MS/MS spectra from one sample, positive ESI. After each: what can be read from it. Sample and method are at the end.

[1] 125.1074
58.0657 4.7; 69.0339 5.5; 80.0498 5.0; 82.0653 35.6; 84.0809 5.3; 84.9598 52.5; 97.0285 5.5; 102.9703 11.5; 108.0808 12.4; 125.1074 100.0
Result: Composition C7H13N2+; not identified further. RT 0.6 min.

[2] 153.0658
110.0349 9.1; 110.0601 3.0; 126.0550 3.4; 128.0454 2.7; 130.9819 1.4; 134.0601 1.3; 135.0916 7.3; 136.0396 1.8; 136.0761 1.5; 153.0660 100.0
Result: Composition C7H9N2O2+; not identified further. RT 0.4 min.

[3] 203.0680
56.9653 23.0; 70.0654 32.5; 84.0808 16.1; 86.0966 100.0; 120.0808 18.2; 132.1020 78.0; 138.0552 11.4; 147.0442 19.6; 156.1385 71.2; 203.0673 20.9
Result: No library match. Formula: undetermined. Low-mass fragments fit 138.0552 C7H8NO2+, 86.0966 C5H12N+, 84.0808 C5H10N+, 70.0654 C4H8N+. Often a marker: 86.0966 (leucine or isoleucine immonium), 84.0808 (lysine or pipecolate immonium), 70.0654 (proline immonium); isomers are possible. RT 0.5 min.

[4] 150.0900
88.0758 3.5; 90.9033 6.7; 94.0654 4.0 = C6H8N+ loss of C3H4O; 95.0491 3.1 = C6H7O+ loss of C3H5N; 122.0192 3.4; 122.0600 7.2 = C7H8NO+ loss of C2H4; 123.0806 3.4 = C8H11O+ loss of HCN; 131.9299 3.7; 132.1021 7.4; 150.0915 100.0 = precursor
Result: Ion C9H12NO+, likely [M+H]+ of C9H11NO; structure open. Estimated probability 0.80. RT 0.4 min.

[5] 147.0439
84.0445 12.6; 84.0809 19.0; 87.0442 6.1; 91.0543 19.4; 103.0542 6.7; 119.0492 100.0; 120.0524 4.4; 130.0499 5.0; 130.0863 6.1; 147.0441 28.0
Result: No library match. Formula: undetermined. Mass differences fit CO to 119.0492. Low-mass fragments fit 103.0542 C8H7+, 91.0543 C7H7+, 84.0809 C5H10N+, 84.0445 C4H6NO+. Often a marker: 91.0543 (benzyl or tropylium), 84.0809 (lysine or pipecolate immonium); isomers are possible. RT 0.4 min.

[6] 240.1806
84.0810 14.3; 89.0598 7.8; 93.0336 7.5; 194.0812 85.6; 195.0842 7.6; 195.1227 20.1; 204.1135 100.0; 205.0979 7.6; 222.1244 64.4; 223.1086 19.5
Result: Composition C10H26NO5+; not identified further. A better scan would help confirm this. RT 0.5 min.

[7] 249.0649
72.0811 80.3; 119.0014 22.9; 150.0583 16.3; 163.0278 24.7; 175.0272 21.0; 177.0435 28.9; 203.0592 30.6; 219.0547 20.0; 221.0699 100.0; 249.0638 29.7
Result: Reads as calcium adduct ion (CaC8H17O6+). Estimated probability 0.88. RT 0.6 min.

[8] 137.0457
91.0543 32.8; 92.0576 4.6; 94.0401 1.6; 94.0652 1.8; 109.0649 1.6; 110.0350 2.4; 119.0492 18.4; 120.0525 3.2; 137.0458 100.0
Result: Composition C5H5N4O+; not identified further. RT 0.4 min.

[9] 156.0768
83.0605 4.8 = C4H7N2+ (*Cc1c[nH]cn1); 95.0604 31.9 = C5H7N2+ loss of CH3NO2; 109.0760 9.8; 110.0713 100.0 = C5H8N3+ histidine immonium; 137.0709 37.7; 138.0553 4.5; 138.0747 5.6; 139.0865 15.1; 156.0757 14.1 = precursor
Result: Likely histidine, NC(Cc1c[nH]cn1)C(=O)O (C6H9N3O2, [M+H]+). Class: Carboxylic acids and derivatives. Estimated probability 0.83. RT 0.3 min.
Candidates for C6H9N3O2 [M+H]+, with the chance of each: 0.83 histidine, NC(Cc1c[nH]cn1)C(=O)O; 0.17 other

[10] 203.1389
82.0653 6.4 = C5H8N+; 86.0966 100.0 = C5H12N+; 99.0917 19.3 = C5H11N2+; 101.0169 7.2; 114.0372 5.0; 143.0274 8.2; 168.0115 6.6; 186.0222 8.9
Result: Ion C9H19N2O3+, likely [M+H]+ of C9H18N2O3; structure open. Class: Carboxylic acids and derivatives. Estimated probability 0.78. RT 0.4 min.
Candidates for C9H18N2O3 [M+H]+, with the chance of each: 0.13 Leu-ala, CC(C)CC(N)C(=O)NC(C)C(=O)O; 0.06 Ala-Ile, CCC(C)C(NC(=O)C(C)N)C(=O)O; 0.03 H-ile-ala-oh, CCC(C)C(N)C(=O)NC(C)C(=O)O; 0.78 other

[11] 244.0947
70.0655 23.1 = C4H8N+; 84.0445 76.7 = C4H6NO+; 86.0966 100.0 = C5H12N+; 129.0659 34.3; 132.1019 40.5; 142.0864 28.8 = C7H12NO2+; 168.0655 17.3 = C8H10NO3+ loss of C4H5Na; 197.1286 61.4; 198.1310 14.7; 226.1080 20.3
Result: Best ion formula, uncertain: C12H15NNaO3+. Another ion of the same compound would help confirm this. Estimated probability 0.65. RT 0.6 min.

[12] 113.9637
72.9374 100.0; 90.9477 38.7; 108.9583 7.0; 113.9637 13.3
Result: Reads as iron adduct ion (FeC2H4NO+). Estimated probability 0.97. RT 0.6 min.

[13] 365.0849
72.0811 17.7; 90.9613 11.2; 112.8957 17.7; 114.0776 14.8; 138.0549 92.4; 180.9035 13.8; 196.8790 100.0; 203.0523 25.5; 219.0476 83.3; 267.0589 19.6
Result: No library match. Formula: undetermined. Low-mass fragments fit 138.0549 C7H8NO2+, 72.0811 C4H10N+. RT 0.3 min.

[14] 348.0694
70.0654 28.7 = C4H8N+; 72.0810 23.7 = C4H10N+; 84.0445 61.1 = C4H6NO+; 84.0808 85.7 = C5H10N+; 129.1022 74.5 = C6H13N2O+; 130.0871 22.4 = C6H12NO2+; 147.1134 26.7; 180.9039 27.0; 268.8901 100.0; 348.0706 72.4 = precursor
Result: Best ion formula, uncertain: C10H15N5O7P+. A better scan would help confirm this. Estimated probability 0.89. RT 0.3 min.

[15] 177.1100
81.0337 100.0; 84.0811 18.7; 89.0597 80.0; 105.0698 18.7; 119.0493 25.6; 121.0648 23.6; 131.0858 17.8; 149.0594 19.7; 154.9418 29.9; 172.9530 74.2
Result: Best ion formula, uncertain: C11H14NO+. What was isolated is the M+1 isotope of that ion. Estimated probability 0.55. RT 0.6 min.

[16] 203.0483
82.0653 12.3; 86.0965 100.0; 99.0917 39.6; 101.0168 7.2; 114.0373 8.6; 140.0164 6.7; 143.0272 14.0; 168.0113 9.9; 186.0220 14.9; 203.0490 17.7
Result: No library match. Formula: undetermined. Mass differences fit NH3 to 186.0220, C2H4O2 to 143.0272. Low-mass fragments fit 99.0917 C5H11N2+, 82.0653 C5H8N+. RT 0.4 min.

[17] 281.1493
72.0811 29.9 = C4H10N+; 119.0493 8.1 = C8H7O+; 120.0807 4.4 = C8H10N+; 136.0758 100.0 = C8H10NO+; 137.0794 5.1; 180.0650 4.7 = C9H10NO3+; 182.0814 5.2 = C9H12NO3+ loss of C5H9NO; 271.0127 4.1; 281.1497 12.2 = precursor
Result: Tentatively Val-Tyr, CC(C)C(N)C(=O)NC(Cc1ccc(O)cc1)C(=O)O or a related isomer (C14H20N2O4, [M+H]+). Class: Carboxylic acids and derivatives. Estimated probability 0.69. RT 0.6 min.
Candidates for C14H20N2O4 [M+H]+, with the chance of each: 0.22 Val-Tyr, CC(C)C(N)C(=O)NC(Cc1ccc(O)cc1)C(=O)O; 0.05 Tyrosyl-Valine, CC(C)C(NC(=O)C(N)Cc1ccc(O)cc1)C(=O)O; 0.73 other

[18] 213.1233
70.0655 100.0 = C4H8N+; 84.0809 6.5 = C5H10N+; 116.0706 23.6 = C5H10NO2+ loss of C5H7NO; 167.1179 5.1 = C9H15N2O+ loss of CH2O2; 177.0660 4.3; 177.1021 6.1 = C10H13N2O+ loss of 2 H2O; 195.0762 5.9; 195.1129 15.3 = C10H15N2O2+ loss of H2O; 213.1234 68.2 = precursor
Result: Likely Pro-Pro, O=C(O)C1CCCN1C(=O)C1CCCN1 or a close isomer (C10H16N2O3, [M+H]+). Estimated probability 0.71. RT 0.4 min.
Candidates for C10H16N2O3 [M+H]+, with the chance of each: 0.71 Pro-Pro, O=C(O)C1CCCN1C(=O)C1CCCN1; 0.29 other

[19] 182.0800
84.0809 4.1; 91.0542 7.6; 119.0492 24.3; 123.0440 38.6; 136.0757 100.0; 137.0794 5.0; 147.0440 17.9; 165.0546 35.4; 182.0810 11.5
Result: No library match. Formula: undetermined. Mass differences fit NH3 to 165.0546, H2O + NH3 to 147.0440, CH2O2 to 136.0757. Low-mass fragments fit 136.0757 C8H10NO+, 123.0440 C7H7O2+, 91.0542 C7H7+. Often a marker: 136.0757 (tyrosine immonium); isomers are possible. RT 0.3 min.

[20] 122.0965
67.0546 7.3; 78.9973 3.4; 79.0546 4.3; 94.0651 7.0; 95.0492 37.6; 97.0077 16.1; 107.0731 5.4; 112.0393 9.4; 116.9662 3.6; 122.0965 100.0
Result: Best ion formula, uncertain: C8H12N+. RT 0.5 min.

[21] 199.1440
74.0968 24.3 = C4H12N+; 86.0966 19.1 = C5H12N+; 100.0757 13.0 = C5H10NO+ loss of C5H9NO; 109.0759 13.6 = C6H9N2+ loss of C4H10O2; 121.0761 21.8 = C7H9N2+ loss of C3H10O2; 135.0914 15.8 = C8H11N2+ loss of C2H8O2; 163.0867 43.2; 181.0979 27.9; 181.1334 35.1 = C10H17N2O+ loss of H2O; 199.1444 100.0 = precursor
Result: Best ion formula, uncertain: C10H19N2O2+. Estimated probability 0.84. RT 0.5 min.

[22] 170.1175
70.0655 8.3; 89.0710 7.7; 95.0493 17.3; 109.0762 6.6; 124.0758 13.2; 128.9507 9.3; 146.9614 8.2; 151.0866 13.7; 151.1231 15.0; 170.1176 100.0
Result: Composition C9H16NO2+; not identified further. Possibly formed in the source. RT 0.5 min.

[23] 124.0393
78.0339 1.3 = C5H4N+ loss of CH2O2; 80.0496 4.8 = C5H6N+ loss of CO2; 81.0448 7.5; 95.0493 1.4; 95.0604 4.5; 96.0444 23.9 = C5H6NO+ loss of CO; 97.0285 1.3 = C5H5O2+ loss of HCN; 107.0603 1.1; 124.0393 100.0 = precursor
Result: Ion C6H6NO2+, likely [M+H]+ of C6H5NO2; structure open. Estimated probability 0.75. RT 0.3 min.
Candidates for C6H5NO2 [M+H]+, with the chance of each: 0.06 5-iminocyclohex-3-ene-1,2-dione, N=C1C=CC(=O)C(=O)C1; 0.06 6-iminocyclohex-3-ene-1,2-dione, N=C1CC=CC(=O)C1=O; 0.88 other

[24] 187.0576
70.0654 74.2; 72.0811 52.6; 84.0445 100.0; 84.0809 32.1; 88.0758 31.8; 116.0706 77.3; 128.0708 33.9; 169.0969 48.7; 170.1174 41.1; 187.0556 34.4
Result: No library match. Formula: undetermined. Low-mass fragments fit 84.0445 C4H6NO+. Often a marker: 84.0445 (glutamate or glutamine fragment); isomers are possible. RT 0.3 min.

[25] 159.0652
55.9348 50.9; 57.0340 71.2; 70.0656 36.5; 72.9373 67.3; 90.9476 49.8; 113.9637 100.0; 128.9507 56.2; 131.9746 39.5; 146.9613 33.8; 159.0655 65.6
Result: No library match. Formula: undetermined. Low-mass fragments fit 57.0340 C3H5O+. RT 0.6 min.

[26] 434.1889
70.0655 10.8 = C4H8N+; 72.0811 17.7 = C4H10N+; 112.1118 4.3 = C7H14N+; 127.0864 14.6 = C6H11N2O+; 169.0972 41.7 = C8H13N2O2+; 201.0690 16.9 = C8H13N2O2S+; 240.1705 9.8 = C12H22N3O2+; 323.1570 11.4 = C12H27N4O2S2+; 416.1791 4.3 = C17H30N5O3S2+ loss of H2O; 434.1894 100.0 = precursor
Result: Ion C17H32N5O4S2+, likely [M+H]+ of C17H31N5O4S2; structure open. Estimated probability 0.83. RT 0.4 min.

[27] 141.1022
72.9374 19.5; 86.0602 13.2 = C4H8NO+ loss of C3H5N; 90.9477 10.5; 113.9637 22.8; 123.0441 11.1; 123.0553 9.5; 123.0917 100.0 = C7H11N2+ loss of H2O; 124.0394 8.8; 131.9744 8.2; 141.1021 32.2 = precursor
Result: Ion C7H13N2O+, likely [M+H]+ of C7H12N2O; structure open. Estimated probability 0.85. RT 0.4 min.

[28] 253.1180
120.0809 100.0 = C8H10N+; 121.0842 5.6; 136.0759 5.7 = C8H10NO+; 137.0459 4.8; 195.1129 16.3 = C10H15N2O2+ loss of C2H2O2; 235.1073 5.3 = C12H15N2O3+ loss of H2O; 253.1188 21.6 = precursor
Result: Likely H-Phe-Ser-OH, NC(Cc1ccccc1)C(=O)NC(CO)C(=O)O or a close isomer (C12H16N2O4, [M+H]+). Class: Carboxylic acids and derivatives. Estimated probability 0.71. RT 0.4 min.
Candidates for C12H16N2O4 [M+H]+, with the chance of each: 0.71 H-Phe-Ser-OH, NC(Cc1ccccc1)C(=O)NC(CO)C(=O)O; 0.29 other

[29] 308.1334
100.0757 17.3 = C5H10NO+; 101.0597 14.3 = C5H9O2+; 111.0440 39.3 = C6H7O2+; 112.0757 17.6 = C6H10NO+; 160.1333 96.2 = C8H18NO2+; 196.0968 32.2 = C10H14NO3+; 254.1021 13.3 = C12H16NO5+ loss of 3 H2O; 272.1127 50.7 = C12H18NO6+ loss of 2 H2O; 290.1231 100.0 = C12H20NO7+ loss of H2O; 308.1336 47.0 = precursor
Result: Ion C12H22NO8+, likely [M+H]+ of C12H21NO8; structure open. A better scan would help confirm this. Estimated probability 0.75. RT 0.4 min.

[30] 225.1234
83.0605 2.4 = C4H7N2+; 84.0809 4.7 = C5H10N+; 165.0660 8.7 = C8H9N2O2+ loss of C3H8O; 165.1023 19.5 = C9H13N2O+ loss of C2H4O2; 179.0814 2.8 = C9H11N2O2+ loss of C2H6O; 181.1331 2.3 = C10H17N2O+ loss of CO2; 206.1292 5.6; 207.0766 19.2; 207.1129 10.1 = C11H15N2O2+ loss of H2O; 225.1234 100.0 = precursor
Result: Ion C11H17N2O3+, likely [M+H]+ of C11H16N2O3; structure open. Estimated probability 0.72. RT 0.3 min.

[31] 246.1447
69.0702 20.8 = C5H9+; 86.0965 54.4 = C5H12N+; 87.0554 45.1 = C3H7N2O+; 110.0235 20.9 = C5H4NO2+; 132.1017 30.8 = C6H14NO2+; 141.1023 52.2 = C7H13N2O+; 166.0864 100.0 = C9H12NO2+ loss of CH8N2O2; 187.1076 59.0 = C8H15N2O3+ loss of C2H5NO; 212.0918 76.3; 229.1192 36.8 = C10H17N2O4+ loss of NH3
Result: Tentatively Asn-Leu, CC(C)CC(NC(=O)C(N)CC(N)=O)C(=O)O or a related isomer (C10H19N3O4, [M+H]+). Estimated probability 0.52. RT 0.6 min.
Candidates for C10H19N3O4 [M+H]+, with the chance of each: 0.40 Asn-Leu, CC(C)CC(NC(=O)C(N)CC(N)=O)C(=O)O; 0.05 Asparaginyl-Isoleucine, CCC(C)C(NC(=O)C(N)CC(N)=O)C(=O)O; 0.55 other

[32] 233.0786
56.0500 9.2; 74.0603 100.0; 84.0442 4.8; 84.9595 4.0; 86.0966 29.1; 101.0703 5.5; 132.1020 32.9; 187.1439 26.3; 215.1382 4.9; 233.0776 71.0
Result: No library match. Formula: undetermined. Low-mass fragments fit 86.0966 C5H12N+, 74.0603 C3H8NO+, 56.0500 C3H6N+. Often a marker: 86.0966 (leucine or isoleucine immonium); isomers are possible. RT 0.5 min.

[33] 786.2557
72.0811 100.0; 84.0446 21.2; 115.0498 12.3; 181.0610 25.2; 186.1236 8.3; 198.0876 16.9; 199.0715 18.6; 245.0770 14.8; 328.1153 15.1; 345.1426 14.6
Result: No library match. Formula: undetermined. Low-mass fragments fit 115.0498 C4H7N2O2+, 84.0446 C4H6NO+, 72.0811 C4H10N+. Often a marker: 84.0446 (glutamate or glutamine fragment); isomers are possible. RT 0.4 min.

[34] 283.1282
70.0654 22.0 = C4H8N+; 74.0603 83.7 = C3H8NO+; 84.0809 16.7 = C5H10N+; 136.0757 47.8 = C8H10NO+; 165.0547 17.5 = C9H9O3+; 175.0867 15.6 = C10H11N2O+; 182.0814 36.8 = C9H12NO3+; 247.1081 18.0 = C13H15N2O3+ loss of 2 H2O; 265.1184 34.5 = C13H17N2O4+ loss of H2O; 283.1294 100.0 = precursor
Result: Likely Thr-Tyr, CC(O)C(N)C(=O)NC(Cc1ccc(O)cc1)C(=O)O or a close isomer (C13H18N2O5, [M+H]+). Estimated probability 0.72. RT 0.4 min.
Candidates for C13H18N2O5 [M+H]+, with the chance of each: 0.72 Thr-Tyr, CC(O)C(N)C(=O)NC(Cc1ccc(O)cc1)C(=O)O; 0.28 other

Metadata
Species: Homo sapiens
Mass spectrometer: Q Exactive
Study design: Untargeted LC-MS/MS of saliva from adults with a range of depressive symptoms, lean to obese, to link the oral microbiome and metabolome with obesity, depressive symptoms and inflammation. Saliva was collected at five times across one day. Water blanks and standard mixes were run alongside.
Material: saliva
Time: 12:00 h
Extract: 80% methanol
Dataset: SEED - Saliva Dataset
